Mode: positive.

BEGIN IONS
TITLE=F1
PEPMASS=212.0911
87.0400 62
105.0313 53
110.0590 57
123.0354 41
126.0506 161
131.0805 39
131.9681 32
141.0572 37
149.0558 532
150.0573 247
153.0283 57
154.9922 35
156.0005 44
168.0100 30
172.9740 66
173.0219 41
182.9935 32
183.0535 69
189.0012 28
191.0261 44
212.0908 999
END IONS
Ion formula probably C10H14NO4+. A better scan would help confirm this. Observed at 32 s.

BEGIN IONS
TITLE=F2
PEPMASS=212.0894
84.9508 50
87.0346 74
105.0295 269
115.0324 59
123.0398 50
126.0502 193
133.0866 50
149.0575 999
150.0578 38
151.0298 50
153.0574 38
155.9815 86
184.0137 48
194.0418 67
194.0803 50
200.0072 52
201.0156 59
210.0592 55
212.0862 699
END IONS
Candidate ion formulas, none certain: C10H14NO4+ 0.15. Observed at 33 s.

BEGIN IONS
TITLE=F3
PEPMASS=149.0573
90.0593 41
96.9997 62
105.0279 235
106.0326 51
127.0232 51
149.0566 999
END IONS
Ion formula probably C7H10NaO2+. A better scan would help confirm this. Observed at 58 s.

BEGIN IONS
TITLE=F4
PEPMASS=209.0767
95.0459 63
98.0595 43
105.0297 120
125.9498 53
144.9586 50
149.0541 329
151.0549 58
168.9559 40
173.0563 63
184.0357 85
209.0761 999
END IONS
Ion formula probably C9H14NaO4+. A better scan would help confirm this. Observed at 68 s.

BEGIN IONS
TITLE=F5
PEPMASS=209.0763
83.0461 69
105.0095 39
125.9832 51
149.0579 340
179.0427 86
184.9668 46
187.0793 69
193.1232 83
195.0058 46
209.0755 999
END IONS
Ion formula probably C9H14NaO4+. A better scan would help confirm this. Observed at 69 s.

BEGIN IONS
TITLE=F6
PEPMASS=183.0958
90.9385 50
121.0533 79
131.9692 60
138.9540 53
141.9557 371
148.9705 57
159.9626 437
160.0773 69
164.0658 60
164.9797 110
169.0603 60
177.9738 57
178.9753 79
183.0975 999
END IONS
Likely inorganic or metal-containing ion. A better scan would help confirm this. (p = 0.78). Observed at 85 s.

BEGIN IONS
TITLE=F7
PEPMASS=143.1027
83.0408 87
83.0803 82
84.9530 58
85.0609 192
87.0039 105
97.0959 308
107.0850 108
118.9358 50
124.9363 53
125.0923 922 C6H14NaO+ loss of H2O
126.0974 53
140.0190 76
143.1023 999 C6H16NaO2+ precursor
END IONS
Ion formula probably C6H16NaO2+. Another ion of the same compound would help confirm this. (p = 0.81). Observed at 87 s.

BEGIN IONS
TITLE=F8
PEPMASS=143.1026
83.0387 11
83.0822 22
84.9508 14
85.0578 127
88.9290 12
91.0685 13
95.0726 12
97.0932 30
107.0802 100
108.0807 37
116.9785 12
125.0923 359 C6H14NaO+ loss of H2O
125.9564 14
126.0925 41
130.0300 11
132.0454 11
140.0097 21
143.1028 999 C6H16NaO2+ precursor
END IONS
Ion formula probably C6H16NaO2+. Another ion of the same compound would help confirm this. (p = 0.75). Observed at 88 s.

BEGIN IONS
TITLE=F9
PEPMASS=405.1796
163.0732 183 C10H11O2+
199.0612 220
201.0545 62 C12H9O3+
217.0673 183
227.0610 62
228.0491 62
235.0829 59
245.0658 999
246.0694 134
257.0470 97
263.0784 811 C16H11N2O2+
264.0818 105
265.0815 110
303.0847 67
309.1545 67
322.0667 54
331.0674 78
341.1714 102
359.1726 212 C23H23N2O2+ loss of CH2O2
360.1718 67
381.2095 56
405.1843 105
END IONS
Ion formula probably C24H25N2O4+. A better scan would help confirm this. (p = 0.78). Observed at 90 s.

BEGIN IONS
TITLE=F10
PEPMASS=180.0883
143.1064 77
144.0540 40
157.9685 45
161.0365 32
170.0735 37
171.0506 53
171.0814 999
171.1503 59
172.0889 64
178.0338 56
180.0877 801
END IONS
Ion formula probably C6H14NO5+. May be an in-source fragment. Much of the strong signal is not assigned to this ion. Observed at 90 s.

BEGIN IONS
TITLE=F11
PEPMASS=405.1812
163.0705 149 C5H11N2O4+
181.0480 111 C9H9O4+
183.0959 58
199.0626 157
217.0707 253
229.0977 63
235.0864 78 C15H11N2O+
245.0688 999 C16H9N2O+
246.0687 61
263.0783 723 C16H11N2O2+
265.0752 61
269.1087 78 C19H13N2+
286.9976 81
297.0382 61
300.9200 68
325.9894 101
340.0969 83
341.1645 164 C23H21N2O+ loss of CH2O2 + H2O
359.1754 395 C23H23N2O2+ loss of CH2O2
360.1671 61
377.1293 81
387.0918 83
END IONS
Ion formula probably C24H25N2O4+. A better scan would help confirm this. (p = 0.74). Observed at 91 s.

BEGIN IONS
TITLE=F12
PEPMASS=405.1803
105.0302 59 C2H5N2O3+
123.0073 64
163.0733 119 C10H11O2+
172.9741 57
199.0728 174 C13H11O2+
217.0737 231 C15H9N2+
218.0766 87
227.0642 57
233.0780 50 C13H13O4+
235.0897 53
243.0465 62
245.0405 103
245.0690 999 C16H9N2O+
247.0503 46
249.0167 48
260.9376 66
263.0788 672 C16H11N2O2+
288.0645 57 C18H10NO3+
331.0665 48
341.1621 210 C23H21N2O+ loss of CH2O2 + H2O
359.1746 345 C23H23N2O2+ loss of CH2O2
403.1749 59
END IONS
Ion formula probably C24H25N2O4+. A better scan would help confirm this. (p = 0.77). Observed at 92 s.

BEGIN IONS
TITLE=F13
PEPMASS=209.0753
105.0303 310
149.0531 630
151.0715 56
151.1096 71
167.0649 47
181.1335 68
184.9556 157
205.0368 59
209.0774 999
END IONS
Ion formula probably C9H14NaO4+. Observed at 107 s.

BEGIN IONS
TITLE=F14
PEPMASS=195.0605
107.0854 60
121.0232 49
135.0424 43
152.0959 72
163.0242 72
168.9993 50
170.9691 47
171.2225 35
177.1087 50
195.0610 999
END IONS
Ion formula probably C8H12NaO4+. A better scan would help confirm this. Observed at 113 s.

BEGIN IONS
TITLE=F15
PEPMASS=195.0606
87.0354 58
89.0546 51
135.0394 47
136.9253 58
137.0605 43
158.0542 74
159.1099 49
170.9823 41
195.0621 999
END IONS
Ion formula probably C8H12NaO4+. A better scan would help confirm this. Observed at 114 s.

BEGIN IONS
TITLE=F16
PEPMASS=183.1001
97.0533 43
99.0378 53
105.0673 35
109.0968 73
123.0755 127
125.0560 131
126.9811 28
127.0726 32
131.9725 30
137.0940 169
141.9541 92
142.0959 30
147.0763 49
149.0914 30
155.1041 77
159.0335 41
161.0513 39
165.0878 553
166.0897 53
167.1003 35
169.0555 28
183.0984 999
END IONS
Losses from the precursor: H2O to 165.0878, CO to 155.1041, CH2O2 to 137.0940. Observed at 124 s.

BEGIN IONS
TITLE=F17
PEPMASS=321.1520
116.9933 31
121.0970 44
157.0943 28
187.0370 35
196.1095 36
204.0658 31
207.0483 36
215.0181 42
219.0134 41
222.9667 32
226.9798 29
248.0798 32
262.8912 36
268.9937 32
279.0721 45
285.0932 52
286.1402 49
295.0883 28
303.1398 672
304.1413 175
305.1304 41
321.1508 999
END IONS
Losses from the precursor: H2O to 303.1398. Candidate ion formulas, none certain: C13H22N4NaO4+ 0.09. Observed at 124 s.

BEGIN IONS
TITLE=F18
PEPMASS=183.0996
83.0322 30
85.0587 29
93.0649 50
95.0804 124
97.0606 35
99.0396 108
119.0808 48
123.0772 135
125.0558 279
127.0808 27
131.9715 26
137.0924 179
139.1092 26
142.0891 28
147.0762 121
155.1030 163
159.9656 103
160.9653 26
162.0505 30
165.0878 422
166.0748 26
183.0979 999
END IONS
Losses from the precursor: H2O to 165.0878, CO to 155.1030, CH2O2 to 137.0924, C2H4O2 to 123.0772. Candidate ion formulas, none certain: C8H16NaO3+ 0.20. Observed at 125 s.

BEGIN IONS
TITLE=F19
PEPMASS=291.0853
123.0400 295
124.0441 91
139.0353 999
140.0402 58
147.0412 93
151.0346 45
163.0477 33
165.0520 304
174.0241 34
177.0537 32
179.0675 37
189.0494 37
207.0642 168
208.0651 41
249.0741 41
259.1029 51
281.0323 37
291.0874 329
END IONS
Ion formula C15H15O6+; adduct and structure open. A better scan would help confirm this. Much of the strong signal is not assigned to this ion. Observed at 125 s.

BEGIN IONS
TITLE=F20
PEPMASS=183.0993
81.0659 34
95.0416 29
97.0589 32
99.0424 59 C5H7O2+ loss of C5H8O
109.0587 28
109.0850 27
111.0341 23
123.0789 97 C8H11O+ loss of C2H4O2
125.0553 271
126.0515 20
137.0545 21
137.0938 148 C9H13O+ loss of CH2O2
141.0898 26 C8H13O2+ loss of C2H2O
143.9541 25
147.1777 28
149.0966 19
150.0560 28
153.0274 27
155.1024 42
159.9698 85
165.0888 466 C10H13O2+ loss of H2O
183.0989 999 C10H15O3+ precursor
END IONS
Ion formula probably C10H15O3+. (p = 0.81). Observed at 126 s.

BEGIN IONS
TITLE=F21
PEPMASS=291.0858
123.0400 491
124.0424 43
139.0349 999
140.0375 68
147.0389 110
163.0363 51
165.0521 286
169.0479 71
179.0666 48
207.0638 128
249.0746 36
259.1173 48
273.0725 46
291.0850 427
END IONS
Ion formula C15H15O6+; adduct and structure open. A better scan would help confirm this. Much of the strong signal is not assigned to this ion. Observed at 126 s.

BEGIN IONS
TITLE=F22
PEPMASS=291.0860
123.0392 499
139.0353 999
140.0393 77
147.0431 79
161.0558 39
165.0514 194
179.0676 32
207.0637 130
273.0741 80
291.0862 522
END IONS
Ion formula C15H15O6+; adduct and structure open. A better scan would help confirm this. Much of the strong signal is not assigned to this ion. Observed at 127 s.

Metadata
Species: Homo sapiens
Mass spectrometer: maXis
Study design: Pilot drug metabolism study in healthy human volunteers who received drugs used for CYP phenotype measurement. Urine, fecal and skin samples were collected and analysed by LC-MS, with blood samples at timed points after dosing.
Clinical group: healthy
Material: skin
Title: DrugMetabolism
Accession: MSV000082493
